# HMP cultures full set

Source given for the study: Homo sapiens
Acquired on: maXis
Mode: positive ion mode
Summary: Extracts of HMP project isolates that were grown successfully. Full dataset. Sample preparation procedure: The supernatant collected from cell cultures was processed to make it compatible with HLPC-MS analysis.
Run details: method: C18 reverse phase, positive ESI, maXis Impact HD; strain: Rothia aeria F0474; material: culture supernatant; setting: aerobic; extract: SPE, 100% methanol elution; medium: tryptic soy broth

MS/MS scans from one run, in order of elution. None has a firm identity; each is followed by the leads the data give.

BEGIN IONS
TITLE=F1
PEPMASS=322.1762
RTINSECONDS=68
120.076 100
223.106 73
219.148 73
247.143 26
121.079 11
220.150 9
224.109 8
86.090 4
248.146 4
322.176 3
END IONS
[M+H]+ of C16H23N3O4; probably Val-Phe-Gly, CC(C)C(N)C(=O)NC(Cc1ccccc1)C(=O)NCC(=O)O or a near isomer. Class: Polypeptides. (p = 0.79).
Annotated peaks: m/z 322.176 precursor; m/z 247.143 C14H19N2O2+ (C2H5NO2 lost); m/z 223.106 C11H15N2O3+ (C5H9NO lost); m/z 219.148 C13H19N2O+; m/z 120.076 C3H10N3O2+
Structure candidates for C16H23N3O4 [M+H]+, most likely first: Val-Phe-Gly, CC(C)C(N)C(=O)NC(Cc1ccccc1)C(=O)NCC(=O)O (79%); other (21%)

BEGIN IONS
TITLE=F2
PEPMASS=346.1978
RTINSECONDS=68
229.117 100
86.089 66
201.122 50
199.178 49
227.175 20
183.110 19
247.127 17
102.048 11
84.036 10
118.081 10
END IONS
Likely formula C15H27N3O6 ([M+H]+, ion C15H28N3O6+). This scan alone may not settle the call. (p = 0.82).
Annotated peaks: m/z 247.127 C10H19N2O5+ (C5H9NO lost); m/z 229.117 C10H17N2O4+; m/z 227.175 C12H23N2O2+; m/z 201.122 C9H17N2O3+
Structure candidates for C15H27N3O6 [M+H]+, most likely first: Glu-Val-Val, CC(C)C(NC(=O)C(NC(=O)C(N)CCC(=O)O)C(C)C)C(=O)O (30%); other (70%)

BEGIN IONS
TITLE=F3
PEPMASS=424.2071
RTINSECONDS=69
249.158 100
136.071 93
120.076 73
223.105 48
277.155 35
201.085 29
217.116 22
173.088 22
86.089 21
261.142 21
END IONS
[M+H]+ of C20H29N3O7; a weak lead is Tyr-Leu-Glu, CC(C)CC(NC(=O)C(N)Cc1ccc(O)cc1)C(=O)NC(CCC(=O)O)C(=O)O or something close to it. (p = 0.51).
Annotated peaks: m/z 277.155 C15H21N2O3+; m/z 261.142 C11H21N2O5+; m/z 249.158 C14H21N2O2+; m/z 201.085 C8H13N2O4+; m/z 136.071 C3H10N3O3+; m/z 120.076 C3H10N3O2+
Structure candidates for C20H29N3O7 [M+H]+, most likely first: Tyr-Leu-Glu, CC(C)CC(NC(=O)C(N)Cc1ccc(O)cc1)C(=O)NC(CCC(=O)O)C(=O)O (36%); Tyr-Ile-Glu, CCC(C)C(NC(=O)C(N)Cc1ccc(O)cc1)C(=O)NC(CCC(=O)O)C(=O)O (6%); other (58%)

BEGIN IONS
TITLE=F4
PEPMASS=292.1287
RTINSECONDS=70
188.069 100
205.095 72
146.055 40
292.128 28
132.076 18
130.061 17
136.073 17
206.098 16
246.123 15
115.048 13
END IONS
Ion formula C14H18N3O4+; adduct and structure open. Class: Carboxylic acids and derivatives. (p = 1.00).
Annotated peaks: m/z 292.128 precursor; m/z 246.123 C13H16N3O2+ (CH2O2 lost); m/z 205.095 C11H13N2O2+ (C3H5NO2 lost); m/z 146.055 C4H8N3O3+; m/z 132.076 C4H10N3O2+; m/z 130.061 C4H8N3O2+

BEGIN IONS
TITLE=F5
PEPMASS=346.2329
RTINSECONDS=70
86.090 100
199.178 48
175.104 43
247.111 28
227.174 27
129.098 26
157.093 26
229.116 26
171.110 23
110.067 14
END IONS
Ion formula probably C16H32N3O5+. This scan alone may not settle the call. Some main peaks are unassigned, so the spectrum may be mixed.

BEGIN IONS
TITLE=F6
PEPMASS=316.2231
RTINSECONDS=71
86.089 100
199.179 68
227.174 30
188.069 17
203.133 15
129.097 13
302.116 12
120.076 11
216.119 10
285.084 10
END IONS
Ion formula probably C15H30N3O4+. This scan alone may not settle the call. Some main peaks are unassigned, so the spectrum may be mixed.

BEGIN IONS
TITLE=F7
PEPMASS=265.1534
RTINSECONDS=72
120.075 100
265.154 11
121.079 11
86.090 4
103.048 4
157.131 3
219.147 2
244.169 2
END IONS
Ion formula C14H21N2O3+; adduct and structure open. This scan alone may not settle the call. Some main peaks are unassigned, so the spectrum may be mixed.

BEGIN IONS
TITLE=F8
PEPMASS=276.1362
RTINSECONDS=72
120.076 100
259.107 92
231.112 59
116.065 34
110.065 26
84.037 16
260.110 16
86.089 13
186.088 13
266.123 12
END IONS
Ion formula probably C14H18N3O3+. (p = 0.73).
Annotated peaks: m/z 259.107 C14H15N2O3+ (NH3 lost); m/z 231.112 C13H15N2O2+ (CH3NO lost); m/z 120.076 C3H10N3O2+

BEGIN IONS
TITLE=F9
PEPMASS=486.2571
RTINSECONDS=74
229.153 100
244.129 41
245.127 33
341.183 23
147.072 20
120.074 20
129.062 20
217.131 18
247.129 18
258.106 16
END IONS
Ion formula probably C21H36N5O8+. This scan alone may not settle the call. (p = 0.55).
Annotated peaks: m/z 258.106 C10H16N3O5+; m/z 247.129 C10H19N2O5+; m/z 245.127 C14H17N2O2+; m/z 244.129 C10H18N3O4+; m/z 229.153 C11H21N2O3+

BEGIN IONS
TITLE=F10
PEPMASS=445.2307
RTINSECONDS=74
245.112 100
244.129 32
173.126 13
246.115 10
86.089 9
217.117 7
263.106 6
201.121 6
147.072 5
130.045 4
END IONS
Likely formula C19H32N4O8 ([M+H]+, ion C19H33N4O8+). This scan alone may not settle the call. (p = 0.74).
Annotated peaks: m/z 245.112 C10H17N2O5+; m/z 244.129 C10H18N3O4+; m/z 217.117 C9H17N2O4+; m/z 201.121 C9H17N2O3+

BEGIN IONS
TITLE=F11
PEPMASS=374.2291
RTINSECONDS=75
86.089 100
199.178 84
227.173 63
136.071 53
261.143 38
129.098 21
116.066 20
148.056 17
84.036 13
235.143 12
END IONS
Likely formula C17H31N3O6 ([M+H]+, ion C17H32N3O6+). (p = 0.91).
Annotated peaks: m/z 261.143 C11H21N2O5+; m/z 227.173 C12H23N2O2+; m/z 199.178 C11H23N2O+; m/z 136.071 C3H10N3O3+
Structure candidates for C17H31N3O6 [M+H]+, most likely first: Leu-Leu-Glu, CC(C)CC(N)C(=O)NC(CC(C)C)C(=O)NC(CCC(=O)O)C(=O)O (11%); Ile-Leu-Glu, CCC(C)C(N)C(=O)NC(CC(C)C)C(=O)NC(CCC(=O)O)C(=O)O (8%); Leu-Ile-Glu, CCC(C)C(NC(=O)C(N)CC(C)C)C(=O)NC(CCC(=O)O)C(=O)O (4%); Ile-Ile-Glu, CCC(C)C(N)C(=O)NC(C(=O)NC(CCC(=O)O)C(=O)O)C(C)CC (4%); other (73%)

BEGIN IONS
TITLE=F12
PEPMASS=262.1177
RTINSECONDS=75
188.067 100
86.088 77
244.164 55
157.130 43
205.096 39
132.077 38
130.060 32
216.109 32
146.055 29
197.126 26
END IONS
Ion formula C13H16N3O3+; adduct and structure open. Some main peaks are unassigned, so the spectrum may be mixed.

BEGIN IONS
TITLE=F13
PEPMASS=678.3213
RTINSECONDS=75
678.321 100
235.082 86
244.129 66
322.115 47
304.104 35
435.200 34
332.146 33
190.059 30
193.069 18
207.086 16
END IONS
Ion formula probably C29H44N9O10+. (p = 0.84).
Annotated peaks: m/z 193.069 C7H13O6+

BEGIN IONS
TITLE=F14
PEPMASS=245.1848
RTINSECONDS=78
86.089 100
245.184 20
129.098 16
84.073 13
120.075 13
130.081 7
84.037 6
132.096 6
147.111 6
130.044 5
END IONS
Ion formula probably C12H25N2O3+. This scan alone may not settle the call. Some main peaks are unassigned, so the spectrum may be mixed.

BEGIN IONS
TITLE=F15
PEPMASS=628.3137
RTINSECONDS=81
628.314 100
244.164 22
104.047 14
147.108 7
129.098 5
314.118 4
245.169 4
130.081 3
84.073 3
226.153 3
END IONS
Likely formula C27H45N7O8S ([M+H]+, ion C27H46N7O8S+). Class: Polypeptides. This scan alone may not settle the call. (p = 0.84).
Annotated peaks: m/z 628.314 precursor; m/z 226.153 C11H20N3O2+
Structure candidates for C27H45N7O8S [M+H]+, most likely first: CSCCC(NC(=O)C(C)NC(=O)C1CCC(=O)N1)C(=O)NC(C)C(=O)N1CCCC1C(=O)NC(CCCCN)C(=O)O (in silico) (16%); other (84%)
